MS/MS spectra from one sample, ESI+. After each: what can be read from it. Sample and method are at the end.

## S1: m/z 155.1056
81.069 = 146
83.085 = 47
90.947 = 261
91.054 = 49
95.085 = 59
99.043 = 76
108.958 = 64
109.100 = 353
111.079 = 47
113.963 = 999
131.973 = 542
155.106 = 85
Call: Neutral losses: CH2O2 to 109.100. Assigned ions: 109.100 C8H13+, 99.043 C5H7O2+, 81.069 C6H9+. C9H15O2+; most likely C9H14O2 as [M+H]+. No structure assigned. Much of the strong signal is not assigned to this ion. Retention time: 5.5 min.

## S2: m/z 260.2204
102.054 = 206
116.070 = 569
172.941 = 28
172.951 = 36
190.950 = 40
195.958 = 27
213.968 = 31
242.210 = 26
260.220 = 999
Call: C14H30NO3+; most likely C14H29NO3 as [M+H]+. No structure assigned. Retention time: 6.4 min.

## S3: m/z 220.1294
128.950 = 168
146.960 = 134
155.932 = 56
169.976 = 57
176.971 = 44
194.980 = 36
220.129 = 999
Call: The ion is C11H19NNaO2+. This ion alone may not settle the call. Retention time: 5.6 min.

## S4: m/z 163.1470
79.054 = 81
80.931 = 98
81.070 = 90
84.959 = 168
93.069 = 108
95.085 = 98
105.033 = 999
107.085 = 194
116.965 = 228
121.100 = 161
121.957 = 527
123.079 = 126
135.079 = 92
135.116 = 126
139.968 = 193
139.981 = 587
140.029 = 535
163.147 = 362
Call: Neutral losses: C2H4 to 135.116, C3H6 to 121.100, C4H8 to 107.085. The ion is C12H19+. May be an in-source fragment. Much of the strong signal is not assigned to this ion. Retention time: 7.1 min.

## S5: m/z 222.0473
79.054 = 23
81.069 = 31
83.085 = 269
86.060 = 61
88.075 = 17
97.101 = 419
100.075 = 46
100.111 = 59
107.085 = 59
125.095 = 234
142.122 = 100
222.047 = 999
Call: Main product ions: 97.101 C7H13+, 83.085 C6H11+. [M+H]+ of C8H16BrNO; best candidate, uncertain: 8-bromooctanamide, NC(=O)CCCCCCCBr. Class: Fatty Acyls. Retention time: 6.7 min.
Chance of each structure for C8H16BrNO [M+H]+: 8-bromooctanamide, NC(=O)CCCCCCCBr, p=51% | something else, p=49%

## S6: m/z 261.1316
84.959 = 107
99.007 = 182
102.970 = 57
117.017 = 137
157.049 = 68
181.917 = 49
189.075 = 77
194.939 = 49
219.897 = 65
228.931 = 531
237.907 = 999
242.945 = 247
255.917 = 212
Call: Ion formula probably C12H21O6+. This ion alone may not settle the call. Much of the strong signal is not assigned to this ion. Retention time: 6.5 min.

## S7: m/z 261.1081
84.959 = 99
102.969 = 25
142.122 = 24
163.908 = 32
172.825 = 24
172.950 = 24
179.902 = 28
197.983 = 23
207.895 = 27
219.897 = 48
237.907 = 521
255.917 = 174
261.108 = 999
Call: Likely inorganic or metal-containing ion. Retention time: 7.3 min.

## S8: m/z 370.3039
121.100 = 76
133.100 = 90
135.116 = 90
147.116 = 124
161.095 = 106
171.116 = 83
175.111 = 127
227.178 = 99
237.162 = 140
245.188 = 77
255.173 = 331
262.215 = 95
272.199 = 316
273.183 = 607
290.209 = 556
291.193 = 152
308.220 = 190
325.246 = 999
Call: Neutral losses: C2H7N to 325.246. No formula scored well. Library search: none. Retention time: 6.7 min.

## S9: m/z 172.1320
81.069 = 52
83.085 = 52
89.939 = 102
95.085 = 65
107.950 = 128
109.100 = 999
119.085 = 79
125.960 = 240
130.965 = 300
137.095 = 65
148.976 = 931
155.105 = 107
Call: Neutral losses: NH3 to 155.105. Peaks explained: 155.105 C9H15O2+, 109.100 C8H13+. C9H18NO2+; most likely C9H14O2 as [M+NH4]+. No structure assigned. Much of the strong signal is not assigned to this ion. Retention time: 5.5 min.

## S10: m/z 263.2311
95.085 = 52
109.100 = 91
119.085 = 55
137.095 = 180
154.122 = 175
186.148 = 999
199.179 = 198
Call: Tentative formulas, best first: C13H31N2O3+ (score 0.65, explains 82%). The first would be C13H30N2O3 as [M+H]+. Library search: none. Retention time: 5.5 min.

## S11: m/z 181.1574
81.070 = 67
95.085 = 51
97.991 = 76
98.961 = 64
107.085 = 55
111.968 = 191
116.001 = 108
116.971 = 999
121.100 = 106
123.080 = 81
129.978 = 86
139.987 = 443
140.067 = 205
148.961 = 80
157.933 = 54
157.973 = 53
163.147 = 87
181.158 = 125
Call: Fragments: 163.147 C12H19+, 123.080 C8H11O+, 121.100 C9H13+, 107.085 C8H11+, 95.085 C7H11+, 81.070 C6H9+. The ion is C12H21O+. Much of the strong signal is not assigned to this ion. Retention time: 7.1 min.

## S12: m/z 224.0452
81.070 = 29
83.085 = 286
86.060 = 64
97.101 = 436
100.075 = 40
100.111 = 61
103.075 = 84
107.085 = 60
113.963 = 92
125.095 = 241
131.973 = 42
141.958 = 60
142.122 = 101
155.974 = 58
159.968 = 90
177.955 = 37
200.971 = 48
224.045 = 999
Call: Ion formula probably C8H17BrNO+. What was isolated is the M+2 isotope of that ion. Retention time: 6.7 min.

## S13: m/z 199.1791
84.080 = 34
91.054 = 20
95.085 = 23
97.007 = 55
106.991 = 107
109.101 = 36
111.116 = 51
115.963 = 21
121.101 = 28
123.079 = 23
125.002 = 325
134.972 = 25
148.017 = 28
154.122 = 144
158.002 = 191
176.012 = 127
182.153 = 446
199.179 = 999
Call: Neutral losses: NH3 to 182.153, C2H7N to 154.122. Ion formula probably C11H23N2O+. This spectrum alone may not be enough to confirm it. Retention time: 5.5 min.

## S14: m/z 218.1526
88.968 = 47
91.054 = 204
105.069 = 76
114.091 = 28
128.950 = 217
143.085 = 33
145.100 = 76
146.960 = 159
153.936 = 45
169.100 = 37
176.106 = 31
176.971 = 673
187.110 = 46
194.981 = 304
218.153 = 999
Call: Ion formula probably C14H20NO+. This spectrum alone may not be enough to confirm it. Much of the strong signal is not assigned to this ion. Retention time: 7.3 min.

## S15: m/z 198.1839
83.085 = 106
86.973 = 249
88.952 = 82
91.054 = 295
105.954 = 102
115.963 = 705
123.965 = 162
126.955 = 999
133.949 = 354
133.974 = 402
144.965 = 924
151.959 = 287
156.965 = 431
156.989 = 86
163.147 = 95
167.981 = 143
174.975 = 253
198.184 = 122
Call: The ion is C12H24NO+. This ion alone may not settle the call. Much of the strong signal is not assigned to this ion. Retention time: 6.5 min.

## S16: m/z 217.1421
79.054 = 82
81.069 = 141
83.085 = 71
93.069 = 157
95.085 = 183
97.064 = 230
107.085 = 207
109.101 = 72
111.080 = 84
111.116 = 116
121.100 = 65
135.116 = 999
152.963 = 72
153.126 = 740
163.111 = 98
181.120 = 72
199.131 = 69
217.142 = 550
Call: Neutral losses: CH2O2 + H2O to 153.126. Assigned ions: 153.126 C10H17O+, 135.116 C10H15+. Likely Undecanedioic acid, O=C(O)CCCCCCCCCC(=O)O (C11H20O4, [M+H]+). Retention time: 6.9 min.
Chance of each structure for C11H20O4 [M+H]+: Undecanedioic acid, O=C(O)CCCCCCCCCC(=O)O, p=75% | something else, p=25%

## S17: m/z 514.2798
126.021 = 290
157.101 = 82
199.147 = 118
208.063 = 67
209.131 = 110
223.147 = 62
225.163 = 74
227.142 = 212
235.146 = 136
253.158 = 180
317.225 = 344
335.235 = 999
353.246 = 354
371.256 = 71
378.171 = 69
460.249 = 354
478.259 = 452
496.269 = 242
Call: Neutral losses: H2O to 496.269, 2 H2O to 478.259, 3 H2O to 460.249. Main product ions: 478.259 C26H40NO5S+, 460.249 C26H38NO4S+, 353.246 C24H33O2+, 335.235 C24H31O+. [M+H]+ of C26H43NO7S; best candidate, uncertain: 7-oxo-taurodeoxycholate, CC(CCC(=O)NCCS(=O)(=O)O)C1CCC2C3C(=O)CC4CC(O)CCC4(C)C3CC(O)C12C. Class: Steroids and steroid derivatives. Retention time: 7.3 min.
Chance of each structure for C26H43NO7S [M+H]+: 7-oxo-taurodeoxycholate, CC(CCC(=O)NCCS(=O)(=O)O)C1CCC2C3C(=O)CC4CC(O)CCC4(C)C3CC(O)C12C, p=53% | something else, p=47%

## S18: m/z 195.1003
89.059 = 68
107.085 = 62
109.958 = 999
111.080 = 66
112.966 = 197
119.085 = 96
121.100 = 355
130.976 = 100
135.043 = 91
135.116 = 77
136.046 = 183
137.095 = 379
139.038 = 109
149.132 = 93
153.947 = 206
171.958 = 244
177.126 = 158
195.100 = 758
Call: Neutral losses: C4H8 to 139.038, C2H2O3 to 121.100. Ion formula probably C11H15O3+. This spectrum alone may not be enough to confirm it. Retention time: 6.5 min.

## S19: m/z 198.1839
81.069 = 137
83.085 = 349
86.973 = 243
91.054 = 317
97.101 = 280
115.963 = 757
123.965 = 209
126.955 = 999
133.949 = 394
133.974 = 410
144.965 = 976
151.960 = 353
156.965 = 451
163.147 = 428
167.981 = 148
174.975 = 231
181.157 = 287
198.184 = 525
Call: Neutral losses: NH3 to 181.157, H2O + NH3 to 163.147. Ion formula probably C12H24NO+. May be an in-source fragment. Much of the strong signal is not assigned to this ion. Retention time: 7.1 min.

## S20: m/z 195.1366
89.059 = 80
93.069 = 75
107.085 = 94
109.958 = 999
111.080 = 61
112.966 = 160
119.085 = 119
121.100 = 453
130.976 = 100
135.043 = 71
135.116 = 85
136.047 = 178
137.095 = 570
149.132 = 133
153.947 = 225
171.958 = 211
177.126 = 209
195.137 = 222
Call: Neutral losses: H2O to 177.126, CH2O2 to 149.132. C12H19O2+; most likely C12H18O2 as [M+H]+. No structure assigned. Retention time: 6.6 min.

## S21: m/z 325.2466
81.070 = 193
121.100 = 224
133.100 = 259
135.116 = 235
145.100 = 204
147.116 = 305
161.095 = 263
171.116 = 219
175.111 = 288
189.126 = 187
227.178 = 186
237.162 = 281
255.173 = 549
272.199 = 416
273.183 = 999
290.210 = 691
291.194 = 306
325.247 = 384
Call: Neutral losses: H2O + NH3 to 290.210. Ion formula probably C18H33N2O3+. This spectrum alone may not be enough to confirm it. Retention time: 6.6 min.

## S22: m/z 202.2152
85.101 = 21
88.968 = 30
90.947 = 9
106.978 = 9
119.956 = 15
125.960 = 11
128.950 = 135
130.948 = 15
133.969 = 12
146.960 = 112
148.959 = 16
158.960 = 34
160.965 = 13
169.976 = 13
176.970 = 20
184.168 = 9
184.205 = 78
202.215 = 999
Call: Neutral losses: H2O to 184.205. No formula scored well. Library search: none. Retention time: 6.1 min.

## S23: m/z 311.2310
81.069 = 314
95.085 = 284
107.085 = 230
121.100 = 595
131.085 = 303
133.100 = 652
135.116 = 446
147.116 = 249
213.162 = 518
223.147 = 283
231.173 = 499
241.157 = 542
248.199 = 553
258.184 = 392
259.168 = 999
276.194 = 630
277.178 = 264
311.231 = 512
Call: Neutral losses: H2O + NH3 to 276.194. Tentative formulas, best first: C17H31N2O3+ (score 0.70, explains 74%). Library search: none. Retention time: 6.1 min.

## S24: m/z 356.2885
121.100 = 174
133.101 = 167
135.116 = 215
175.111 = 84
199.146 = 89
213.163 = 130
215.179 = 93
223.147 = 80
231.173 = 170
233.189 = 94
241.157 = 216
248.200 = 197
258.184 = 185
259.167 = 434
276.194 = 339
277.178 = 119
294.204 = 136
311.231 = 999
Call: Neutral losses: C2H7N to 311.231. No formula scored well. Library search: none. Retention time: 6.2 min.

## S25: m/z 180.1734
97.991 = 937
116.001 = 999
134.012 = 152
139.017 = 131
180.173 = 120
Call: Ion formula probably C12H22N+. May be an in-source fragment. Much of the strong signal is not assigned to this ion. Retention time: 7.1 min.

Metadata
Acquired on: Q Exactive
Run type: blank
Project: Non-targted MS/MS of Seaspray Aerosols amd DOM from BEAST 2018 experiment
